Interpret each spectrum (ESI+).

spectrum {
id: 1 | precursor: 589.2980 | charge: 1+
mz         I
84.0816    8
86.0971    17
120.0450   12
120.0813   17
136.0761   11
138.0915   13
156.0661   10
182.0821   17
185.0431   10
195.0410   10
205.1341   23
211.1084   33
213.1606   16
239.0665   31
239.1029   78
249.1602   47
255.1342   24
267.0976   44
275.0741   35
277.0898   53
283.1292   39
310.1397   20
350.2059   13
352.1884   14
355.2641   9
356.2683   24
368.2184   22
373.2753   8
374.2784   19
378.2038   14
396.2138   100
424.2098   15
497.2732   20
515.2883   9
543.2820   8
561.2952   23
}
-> Fragments with one fitting formula: 156.0661 C7H10NO3+, 136.0761 C8H10NO+, 120.0813 C8H10N+, 86.0971 C5H12N+, 84.0816 C5H10N+. RT = 340 s

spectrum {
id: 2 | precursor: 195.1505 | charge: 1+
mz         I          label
79.0548    2
81.0706    4          C6H9+
83.0611    11         C4H7N2+
93.0704    3
125.0714   96         C6H9N2O+ loss of C5H10
135.1172   4          C10H15+ loss of CH4N2O
138.0666   16
143.0545   7
145.0287   8
152.0599   4
161.0650   3
177.0549   14
195.1497   100        precursor
}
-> Ion formula probably C11H19N2O+. Estimated probability 0.50. RT = 347 s

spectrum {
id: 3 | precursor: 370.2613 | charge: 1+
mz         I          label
81.0706    7          C6H9+
93.0707    5          C7H9+
95.0862    45         C7H11+
105.0706   5          C8H9+
107.0861   11         C8H11+
109.1016   10         C8H13+
119.0861   4          C9H11+
121.1016   23         C9H13+
123.1174   3
133.1013   4          C10H13+
135.1172   3
139.1120   12         C9H15O+
147.1171   4
151.1117   3
155.1069   3
159.1172   3
167.1067   5          C10H15O2+
173.1178   8          C9H17O3+
173.1331   3
179.1433   5          C12H19O+
193.1225   6          C12H17O2+
209.1174   5          C12H17O3+
211.1326   6          C12H19O3+
229.1955   34         C17H25+
239.1610   3
253.1961   4
257.1901   9          C18H25O+
271.2060   7          C19H27O+ loss of CH9NO4
275.2010   100        C18H27O2+ loss of C2H9NO3
289.2165   6          C19H29O2+ loss of CH7NO3
293.2118   8          C18H29O3+ loss of C2H7NO2
299.2010   4          C20H27O2+ loss of H9NO3
317.2115   15         C20H29O3+ loss of 2 H2O + NH3
334.2022   7
352.2103   5
370.2639   10         precursor
}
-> Ion formula probably C20H36NO5+. This scan alone may not settle the call. Estimated probability 0.51. RT = 369 s

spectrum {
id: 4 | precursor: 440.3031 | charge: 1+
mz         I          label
81.0707    3
89.0390    3
95.0860    3
117.0340   11         C8H5O+
121.1018   3
145.0287   49         C9H5O2+
146.0318   4
149.0602   5          C9H9O2+
155.1072   2
159.1172   2
177.0549   100        C10H9O3+
178.0583   7
227.1430   2
291.1960   3
308.0684   8
315.2095   2
325.1074   3
333.2216   5
351.0868   7
351.2321   10         C24H31O2+ loss of H11NO4
369.2427   11         C24H33O3+ loss of H9NO3
380.2779   2
381.2261   2
387.2537   54         C24H35O4+ loss of 2 H2O + NH3
422.1630   4
422.2521   2
}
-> Ion formula probably C24H42NO6+. The call may need more than this one scan. Estimated probability 0.55. RT = 394 s

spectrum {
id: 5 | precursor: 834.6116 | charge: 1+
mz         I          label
81.0707    3
109.1017   2
121.1016   2
133.1018   2
145.1014   3
147.1172   3
149.1328   2
159.1171   11         C12H15+
161.1327   6          C12H17+
173.1329   4
175.1485   2
193.1223   3
199.1488   3
207.1380   2
213.1641   4
227.1798   2
241.1953   3
255.2112   2
313.2169   3
319.2420   5          C24H31+
337.2530   15         C24H33O+
343.2625   3
355.2636   100        C24H35O2+
373.2742   68         C24H37O3+
391.2846   7          C24H39O4+
426.3223   5          C24H44NO5+
}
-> Ion formula probably C48H84NO10+. Estimated probability 0.62. RT = 399 s

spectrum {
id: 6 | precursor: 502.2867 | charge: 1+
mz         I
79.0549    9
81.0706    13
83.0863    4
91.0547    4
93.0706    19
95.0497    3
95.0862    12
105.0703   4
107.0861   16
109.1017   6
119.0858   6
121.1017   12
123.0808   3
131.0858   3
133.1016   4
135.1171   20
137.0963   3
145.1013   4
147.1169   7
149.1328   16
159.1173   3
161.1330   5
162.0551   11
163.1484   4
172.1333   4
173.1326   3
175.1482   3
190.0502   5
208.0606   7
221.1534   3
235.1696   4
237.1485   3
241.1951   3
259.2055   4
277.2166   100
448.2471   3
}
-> Ranked ion formulas (unconfirmed): C21H44NO12+ (score 0.84, explains 100%). Under C21H44NO12+: fragment formulas: 277.2166 C18H29O2+, 259.2055 C18H27O+, 208.0606 C10H10NO4+, 190.0502 C10H8NO3+, 172.1333 C9H18NO2+, 163.1484 C12H19+, 162.0551 C9H8NO2+, 161.1330 C12H17+, 149.1328 C11H17+, 147.1169 C11H15+, 145.1013 C11H13+, 135.1171 C10H15+, 133.1016 C10H13+, 121.1017 C9H13+, 119.0858 C9H11+, 109.1017 C8H13+, 107.0861 C8H11+, 95.0862 C7H11+, 93.0706 C7H9+, 91.0547 C7H7+, 83.0863 C6H11+, 81.0706 C6H9+, 79.0549 C6H7+. RT = 427 s

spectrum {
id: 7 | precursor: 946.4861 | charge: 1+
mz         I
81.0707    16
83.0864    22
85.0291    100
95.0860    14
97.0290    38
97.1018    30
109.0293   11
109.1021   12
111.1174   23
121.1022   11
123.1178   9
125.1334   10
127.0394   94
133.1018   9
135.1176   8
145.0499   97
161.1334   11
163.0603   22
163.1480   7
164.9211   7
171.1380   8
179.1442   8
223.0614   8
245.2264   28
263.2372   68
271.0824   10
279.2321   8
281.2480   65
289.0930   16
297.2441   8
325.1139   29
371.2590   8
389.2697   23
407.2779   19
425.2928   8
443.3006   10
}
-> Fragments with one fitting formula: 163.1480 C12H19+, 161.1334 C12H17+, 135.1176 C10H15+, 133.1018 C10H13+, 127.0394 C6H7O3+, 125.1334 C9H17+, 123.1178 C9H15+, 121.1022 C9H13+, 111.1174 C8H15+, 109.1021 C8H13+, 109.0293 C6H5O2+, 97.1018 C7H13+, 97.0290 C5H5O2+, 95.0860 C7H11+, 85.0291 C4H5O2+, 83.0864 C6H11+, 81.0707 C6H9+. RT = 435 s

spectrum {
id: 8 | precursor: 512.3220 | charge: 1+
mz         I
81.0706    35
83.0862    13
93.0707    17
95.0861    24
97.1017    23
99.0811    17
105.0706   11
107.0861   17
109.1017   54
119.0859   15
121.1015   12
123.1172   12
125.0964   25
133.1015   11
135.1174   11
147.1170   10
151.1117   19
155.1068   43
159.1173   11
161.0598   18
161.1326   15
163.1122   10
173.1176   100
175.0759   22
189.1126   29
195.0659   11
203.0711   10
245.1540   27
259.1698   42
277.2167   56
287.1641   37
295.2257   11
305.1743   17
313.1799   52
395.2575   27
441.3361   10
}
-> Fragments with one fitting formula: 161.1326 C12H17+, 159.1173 C12H15+, 147.1170 C11H15+, 135.1174 C10H15+, 133.1015 C10H13+, 125.0964 C8H13O+, 123.1172 C9H15+, 121.1015 C9H13+, 119.0859 C9H11+, 109.1017 C8H13+, 107.0861 C8H11+, 105.0706 C8H9+, 99.0811 C6H11O+, 97.1017 C7H13+, 95.0861 C7H11+, 93.0707 C7H9+, 83.0862 C6H11+, 81.0706 C6H9+. RT = 436 s

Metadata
Source: Mus musculus
MS platform: Q Exactive
Preparation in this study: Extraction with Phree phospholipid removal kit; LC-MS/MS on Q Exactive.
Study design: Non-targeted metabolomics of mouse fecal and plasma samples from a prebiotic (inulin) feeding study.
Material: feces
Treatment: inulin prebiotic
Extract: Phree phospholipid removal kit
Title: Plasma and Fecal Samples
